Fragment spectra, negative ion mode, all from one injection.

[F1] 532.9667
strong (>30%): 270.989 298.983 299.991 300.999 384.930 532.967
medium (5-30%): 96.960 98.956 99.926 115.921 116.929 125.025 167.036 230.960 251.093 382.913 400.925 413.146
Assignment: Neutral losses: C5H8O4 to 400.925. By mass alone: 125.025 C6H5O3-. CE 27.5.

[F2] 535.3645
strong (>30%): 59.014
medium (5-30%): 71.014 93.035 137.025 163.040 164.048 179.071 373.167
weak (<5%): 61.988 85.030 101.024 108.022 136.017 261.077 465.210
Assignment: Best ion formula, uncertain: C31H51O7-. Confidence 0.83. CE 27.5.

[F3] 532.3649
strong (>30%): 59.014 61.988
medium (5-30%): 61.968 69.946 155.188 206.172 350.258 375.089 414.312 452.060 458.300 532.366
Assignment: Best ion formula, uncertain: C31H50NO6-. Confidence 0.73. CE 27.5.

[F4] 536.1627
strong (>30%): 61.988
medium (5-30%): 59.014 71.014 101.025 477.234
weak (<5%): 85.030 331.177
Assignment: By mass alone: 101.025 C4H5O3-, 71.014 C3H3O2-, 59.014 C2H3O2-. Ranked ion formulas (unconfirmed): C21H30NO15- 0.85; C22H34NO10S2- 0.13. CE 27.5.

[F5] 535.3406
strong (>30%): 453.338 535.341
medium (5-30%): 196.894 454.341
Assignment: Best ion formula, uncertain: C27H52O8P-. CE 27.5.

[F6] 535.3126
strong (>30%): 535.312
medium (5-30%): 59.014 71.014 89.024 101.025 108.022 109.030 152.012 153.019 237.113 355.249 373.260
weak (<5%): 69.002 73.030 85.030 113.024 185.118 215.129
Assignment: Neutral losses: C6H10O5 to 373.260, C6H12O6 to 355.249. Ion C26H47O11-, likely [M-H]- of C26H48O11; structure open. Confidence 0.70. CE 27.5.

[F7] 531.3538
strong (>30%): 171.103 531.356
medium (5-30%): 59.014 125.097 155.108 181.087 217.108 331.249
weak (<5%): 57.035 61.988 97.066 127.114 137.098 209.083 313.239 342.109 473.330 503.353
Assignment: Fragments: 331.249 C18H35O5-, 171.103 C9H15O3-, 155.108 C9H15O2-, 125.097 C8H13O-. Best ion formula, uncertain: C28H51O9-. Confidence 0.72. CE 27.5.

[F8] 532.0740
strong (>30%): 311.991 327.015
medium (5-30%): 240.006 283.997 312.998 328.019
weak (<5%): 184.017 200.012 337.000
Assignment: Ranked ion formulas (unconfirmed): C15H24N3O14P2- 0.71. Assuming C15H24N3O14P2-: assigned ions: 337.000 C9H11N2O8P2-, 327.015 C8H13N2O8P2-, 283.997 C10H7NO7P-. CE 27.5.

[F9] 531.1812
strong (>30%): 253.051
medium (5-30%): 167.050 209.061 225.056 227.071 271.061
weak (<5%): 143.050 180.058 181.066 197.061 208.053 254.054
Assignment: Ranked ion formulas (unconfirmed): C34H27O6- 0.74; C26H31N2O8S- 0.15. Top candidate: [M-H]- of C34H28O6. Assuming C34H27O6-: assigned ions: 253.051 C15H9O4-, 225.056 C14H9O3-, 209.061 C14H9O2-. CE 27.5.

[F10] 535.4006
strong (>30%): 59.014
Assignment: Ion C32H55O6-, likely [M-H]- of C32H56O6; structure open. Confidence 0.73. CE 27.5.

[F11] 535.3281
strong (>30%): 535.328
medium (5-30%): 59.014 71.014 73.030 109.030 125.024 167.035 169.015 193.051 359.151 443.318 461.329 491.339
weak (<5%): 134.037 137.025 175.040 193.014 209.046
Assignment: Neutral losses: CO2 to 491.339, C2H2O3 to 461.329. Best ion formula, uncertain: C30H47O8-. Confidence 0.82. CE 27.5.

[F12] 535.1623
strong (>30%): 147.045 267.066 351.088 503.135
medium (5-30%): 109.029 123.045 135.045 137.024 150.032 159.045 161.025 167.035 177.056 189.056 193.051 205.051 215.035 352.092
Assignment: Neutral losses: CH4O to 503.135. By mass alone: 123.045 C7H7O2-, 109.029 C6H5O2-. Ranked ion formulas (unconfirmed): C29H27O10- 0.37; C30H23N4O6- 0.10. CE 27.5.

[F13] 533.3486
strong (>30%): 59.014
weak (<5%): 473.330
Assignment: Best ion formula, uncertain: C31H49O7-. Confidence 0.76. CE 27.5.

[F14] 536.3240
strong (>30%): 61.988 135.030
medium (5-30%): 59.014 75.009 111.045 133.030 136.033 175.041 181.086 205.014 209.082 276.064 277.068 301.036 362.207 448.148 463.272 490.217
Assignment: By mass alone: 111.045 C6H7O2-, 75.009 C2H3O3-, 59.014 C2H3O2-. CE 27.5.

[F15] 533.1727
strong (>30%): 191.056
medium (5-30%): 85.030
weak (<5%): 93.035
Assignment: Best ion formula, uncertain: C19H33O17-. Confidence 0.82. CE 27.5.

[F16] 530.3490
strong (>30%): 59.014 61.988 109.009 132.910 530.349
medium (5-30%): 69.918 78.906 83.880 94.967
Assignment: Best ion formula, uncertain: C31H48NO6-. CE 27.5.

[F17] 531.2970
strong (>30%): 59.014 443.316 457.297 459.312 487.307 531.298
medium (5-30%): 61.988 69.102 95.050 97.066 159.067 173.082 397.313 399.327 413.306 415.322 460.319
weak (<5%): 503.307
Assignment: Neutral losses: CO2 to 487.307, C2H2O3 to 457.297. Fragment formulas: 487.307 C29H43O6-, 459.312 C28H43O5-, 457.297 C28H41O5-. Best ion formula, uncertain: C30H43O8-. Confidence 0.85. CE 27.5.

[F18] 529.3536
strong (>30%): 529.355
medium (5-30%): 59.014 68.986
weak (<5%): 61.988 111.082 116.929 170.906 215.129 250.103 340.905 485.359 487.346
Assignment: Assigned ions: 111.082 C7H11O-, 59.014 C2H3O2-. Best ion formula, uncertain: C32H49O6-. CE 27.5.

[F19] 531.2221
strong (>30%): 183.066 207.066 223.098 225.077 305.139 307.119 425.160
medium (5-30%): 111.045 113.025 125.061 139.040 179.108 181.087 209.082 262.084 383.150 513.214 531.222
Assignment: Ranked ion formulas (unconfirmed): C28H35O10- 0.83. Top candidate: [M-H]- of C28H36O10. Assuming C28H35O10-: main product ions: 425.160 C24H25O7-, 307.119 C16H19O6-, 225.077 C11H13O5-, 223.098 C12H15O4-, 207.066 C11H11O4-, 183.066 C9H11O4-. CE 27.5.

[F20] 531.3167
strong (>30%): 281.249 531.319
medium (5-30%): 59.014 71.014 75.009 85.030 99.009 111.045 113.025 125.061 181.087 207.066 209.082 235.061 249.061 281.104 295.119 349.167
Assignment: Fragments: 281.249 C18H33O2-, 209.082 C11H13O4-, 113.025 C5H5O3-. Ion C27H47O10-, likely [M-H]- of C27H48O10; structure open. Confidence 0.87. CE 27.5.
Ranked candidates for C27H48O10 [M-H]-: CCCCCCCCC=CCCCCCCCC(=O)OCC(O)COC1OC(C(=O)O)C(O)C(O)C1O (in silico): 0.08; CCCCCCCCC=CCCCCCCCC(=O)OCC(CO)OC1OC(C(=O)O)C(O)C(O)C1O (in silico): 0.05; CCCCCCCCC=CCCCCCCCC(=O)OC(CO)COC1OC(C(=O)O)C(O)C(O)C1O (in silico): 0.04; not listed: 0.83

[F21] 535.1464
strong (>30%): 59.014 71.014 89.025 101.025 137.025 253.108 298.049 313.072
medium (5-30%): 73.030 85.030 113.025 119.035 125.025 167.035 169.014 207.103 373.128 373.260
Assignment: Fragments: 313.072 C17H13O6-, 59.014 C2H3O2-. Best ion formula, uncertain: C25H27O13-. Confidence 0.65. CE 27.5.

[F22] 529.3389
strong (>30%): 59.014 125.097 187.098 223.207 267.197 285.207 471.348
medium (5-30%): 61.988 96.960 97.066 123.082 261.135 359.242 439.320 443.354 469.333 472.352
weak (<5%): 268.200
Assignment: By mass alone: 125.097 C8H13O-, 123.082 C8H11O-, 97.066 C6H9O-, 59.014 C2H3O2-. CE 27.5.

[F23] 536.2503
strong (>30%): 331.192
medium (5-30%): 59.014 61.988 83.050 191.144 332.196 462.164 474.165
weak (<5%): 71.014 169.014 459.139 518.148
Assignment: Ranked ion formulas (unconfirmed): C27H38NO10- 0.78. Assuming C27H38NO10-: main product ions: 331.192 C20H27O4-, 191.144 C13H19O-, 83.050 C5H7O-, 59.014 C2H3O2-. CE 27.5.

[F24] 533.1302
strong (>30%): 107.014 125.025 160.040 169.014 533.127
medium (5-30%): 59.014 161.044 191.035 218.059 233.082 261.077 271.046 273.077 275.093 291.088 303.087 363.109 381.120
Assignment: By mass alone: 125.025 C6H5O3-, 59.014 C2H3O2-. CE 27.5.

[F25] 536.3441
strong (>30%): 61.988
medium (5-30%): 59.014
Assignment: By mass alone: 59.014 C2H3O2-. Ranked ion formulas (unconfirmed): C26H50NO10- 0.74. CE 27.5.

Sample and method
Organism listed for the study: Callistemon rigidus
MS platform: Q Exactive
Title: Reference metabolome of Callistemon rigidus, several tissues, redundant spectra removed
